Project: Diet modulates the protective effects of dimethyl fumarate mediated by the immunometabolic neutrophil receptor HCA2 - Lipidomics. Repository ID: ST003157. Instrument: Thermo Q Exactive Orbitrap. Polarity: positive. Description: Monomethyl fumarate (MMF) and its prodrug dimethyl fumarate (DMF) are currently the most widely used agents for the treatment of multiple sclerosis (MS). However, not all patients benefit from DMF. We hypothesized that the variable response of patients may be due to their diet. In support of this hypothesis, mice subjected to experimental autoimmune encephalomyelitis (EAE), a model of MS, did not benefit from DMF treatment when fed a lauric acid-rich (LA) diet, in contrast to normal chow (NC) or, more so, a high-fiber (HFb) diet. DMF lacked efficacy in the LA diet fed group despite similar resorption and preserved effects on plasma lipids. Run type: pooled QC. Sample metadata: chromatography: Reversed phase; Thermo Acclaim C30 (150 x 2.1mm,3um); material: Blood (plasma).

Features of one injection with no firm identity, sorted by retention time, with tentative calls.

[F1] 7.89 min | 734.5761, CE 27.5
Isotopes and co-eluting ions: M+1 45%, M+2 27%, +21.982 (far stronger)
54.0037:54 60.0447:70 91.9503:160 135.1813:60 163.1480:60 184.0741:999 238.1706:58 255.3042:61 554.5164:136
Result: Mass differences fit C6H12O6 to 554.5164. By mass alone: 60.0447 C2H6NO+.

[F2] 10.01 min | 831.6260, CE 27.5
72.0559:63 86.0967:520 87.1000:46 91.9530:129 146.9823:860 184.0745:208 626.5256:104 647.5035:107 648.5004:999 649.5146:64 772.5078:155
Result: Ion formula probably C47H87N2NaO6P+. What was isolated is the M+2 isotope of that ion. The spectrum may be mixed.

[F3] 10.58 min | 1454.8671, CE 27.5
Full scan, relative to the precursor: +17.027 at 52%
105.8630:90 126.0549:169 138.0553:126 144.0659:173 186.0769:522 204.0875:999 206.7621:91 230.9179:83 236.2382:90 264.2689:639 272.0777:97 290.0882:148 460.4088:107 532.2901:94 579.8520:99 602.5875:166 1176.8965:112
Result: C71H128N3O27+; most likely C71H127N3O27 as [M+H]+. No structure assigned.
Assigned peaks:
- 460.4088 C34H52+•
- 290.0882 C11H16NO8+
- 272.0777 C11H14NO7+
- 264.2689 C18H34N+
- 236.2382 C16H30N+
- 204.0875 C8H14NO5+
- 186.0769 C8H12NO4+
- 144.0659 C6H10NO3+
- 138.0553 C7H8NO2+
- 126.0549 C6H8NO2+

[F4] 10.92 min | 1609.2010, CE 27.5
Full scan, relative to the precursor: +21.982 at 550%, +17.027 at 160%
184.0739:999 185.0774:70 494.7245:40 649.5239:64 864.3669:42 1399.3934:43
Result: Ion formula probably C90H168N3O16P2+.
Assigned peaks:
- 184.0739 C5H15NO4P+

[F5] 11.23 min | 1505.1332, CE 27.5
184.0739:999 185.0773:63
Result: Ion formula probably C82H160N3O16P2+.
Assigned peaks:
- 184.0739 C5H15NO4P+

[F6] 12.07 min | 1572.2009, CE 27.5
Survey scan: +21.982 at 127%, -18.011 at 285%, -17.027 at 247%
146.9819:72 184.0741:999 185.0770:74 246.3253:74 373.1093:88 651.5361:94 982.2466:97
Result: Probably PC 36:2, C44H84NO8P, as [2M+H]+. Another ion of the same compound would help confirm this.
Assigned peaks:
- 184.0741 C5H15NO4P+

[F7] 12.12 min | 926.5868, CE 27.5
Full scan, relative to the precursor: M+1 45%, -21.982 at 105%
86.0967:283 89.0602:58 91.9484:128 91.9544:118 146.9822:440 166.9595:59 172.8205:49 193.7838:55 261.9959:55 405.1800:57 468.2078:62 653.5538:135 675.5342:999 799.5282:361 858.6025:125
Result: By mass alone: 89.0602 C4H9O2+, 86.0967 C5H12N+.

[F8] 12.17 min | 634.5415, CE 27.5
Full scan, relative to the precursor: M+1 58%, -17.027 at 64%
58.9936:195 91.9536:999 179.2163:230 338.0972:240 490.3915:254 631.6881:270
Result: Ion formula probably C39H72NO5+. Much of the strong signal is not assigned to this ion.

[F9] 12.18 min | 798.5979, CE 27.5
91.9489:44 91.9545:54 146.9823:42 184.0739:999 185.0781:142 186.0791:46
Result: C45H85NO8P+; most likely C45H84NO8P as [M+H]+. No structure assigned. This scan alone may not settle the call. The spectrum may be mixed.
Assigned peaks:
- 184.0739 C5H15NO4P+

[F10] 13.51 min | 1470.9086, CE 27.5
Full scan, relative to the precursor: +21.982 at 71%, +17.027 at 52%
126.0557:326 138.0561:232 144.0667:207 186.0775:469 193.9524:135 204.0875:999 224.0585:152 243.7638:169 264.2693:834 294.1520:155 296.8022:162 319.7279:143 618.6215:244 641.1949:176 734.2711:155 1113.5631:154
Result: By mass alone: 144.0667 C6H10NO3+, 138.0561 C7H8NO2+.

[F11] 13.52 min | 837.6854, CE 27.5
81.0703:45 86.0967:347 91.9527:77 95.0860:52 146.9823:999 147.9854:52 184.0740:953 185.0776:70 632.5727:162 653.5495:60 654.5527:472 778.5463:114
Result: By mass alone: 95.0860 C7H11+, 86.0967 C5H12N+. The spectrum may be mixed.

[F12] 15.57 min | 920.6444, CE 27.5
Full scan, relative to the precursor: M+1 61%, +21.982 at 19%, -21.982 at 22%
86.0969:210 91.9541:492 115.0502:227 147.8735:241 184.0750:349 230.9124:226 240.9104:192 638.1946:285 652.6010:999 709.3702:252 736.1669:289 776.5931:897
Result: By mass alone: 115.0502 C4H7N2O2+, 86.0969 C5H12N+.

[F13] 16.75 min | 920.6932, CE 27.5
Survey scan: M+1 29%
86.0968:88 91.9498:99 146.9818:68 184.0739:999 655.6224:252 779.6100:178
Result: Ion formula probably C54H97NO8P+. What was isolated is the M+2 isotope of that ion.

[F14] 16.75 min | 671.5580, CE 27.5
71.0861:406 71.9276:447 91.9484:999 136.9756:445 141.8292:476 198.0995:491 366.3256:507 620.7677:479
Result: Reads as inorganic or metal-containing ion. The spectrum may be mixed.

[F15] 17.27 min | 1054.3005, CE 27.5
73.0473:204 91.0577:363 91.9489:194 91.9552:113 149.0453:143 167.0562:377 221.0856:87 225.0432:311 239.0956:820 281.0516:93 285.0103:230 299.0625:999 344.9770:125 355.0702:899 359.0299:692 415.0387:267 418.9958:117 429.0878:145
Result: Reads as siloxane background ion.

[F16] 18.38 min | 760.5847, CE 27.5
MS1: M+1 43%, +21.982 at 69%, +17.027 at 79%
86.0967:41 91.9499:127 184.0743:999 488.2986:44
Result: Probably PC 34:1, C42H82NO8P, as [M+H]+.
Assigned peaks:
- 184.0743 C5H15NO4P+
- 86.0967 C5H12N+

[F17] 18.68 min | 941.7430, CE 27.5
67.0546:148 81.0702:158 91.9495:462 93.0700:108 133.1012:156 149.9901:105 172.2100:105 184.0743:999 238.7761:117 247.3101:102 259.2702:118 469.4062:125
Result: By mass alone: 133.1012 C10H13+, 93.0700 C7H9+, 81.0702 C6H9+, 67.0546 C5H7+.

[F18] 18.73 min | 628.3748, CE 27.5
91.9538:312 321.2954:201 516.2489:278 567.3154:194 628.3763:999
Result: Ion formula probably C38H50N3O5+.

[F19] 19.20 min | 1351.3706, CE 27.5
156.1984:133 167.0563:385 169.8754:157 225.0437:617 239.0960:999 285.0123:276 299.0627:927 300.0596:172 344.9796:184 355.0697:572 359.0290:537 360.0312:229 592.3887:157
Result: Reads as siloxane background ion.

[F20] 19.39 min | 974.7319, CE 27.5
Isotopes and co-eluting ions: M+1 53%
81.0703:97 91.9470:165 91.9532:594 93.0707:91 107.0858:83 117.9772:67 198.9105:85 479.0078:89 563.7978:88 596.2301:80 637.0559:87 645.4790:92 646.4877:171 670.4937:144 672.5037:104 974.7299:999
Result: The ion is C63H98NaO6+. What was isolated is the M+1 isotope of that ion.

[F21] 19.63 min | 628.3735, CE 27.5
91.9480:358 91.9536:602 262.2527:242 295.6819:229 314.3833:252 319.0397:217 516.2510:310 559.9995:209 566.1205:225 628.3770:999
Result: Ion formula probably C38H50N3O5+. Much of the strong signal is not assigned to this ion.

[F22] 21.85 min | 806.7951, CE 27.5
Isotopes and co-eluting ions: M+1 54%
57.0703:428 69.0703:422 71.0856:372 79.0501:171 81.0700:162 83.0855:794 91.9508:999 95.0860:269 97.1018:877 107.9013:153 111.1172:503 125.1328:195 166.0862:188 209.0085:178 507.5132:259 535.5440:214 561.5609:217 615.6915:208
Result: By mass alone: 125.1328 C9H17+, 111.1172 C8H15+, 97.1018 C7H13+, 95.0860 C7H11+, 83.0855 C6H11+, 81.0700 C6H9+, 71.0856 C5H11+, 69.0703 C5H9+, 57.0703 C4H9+.
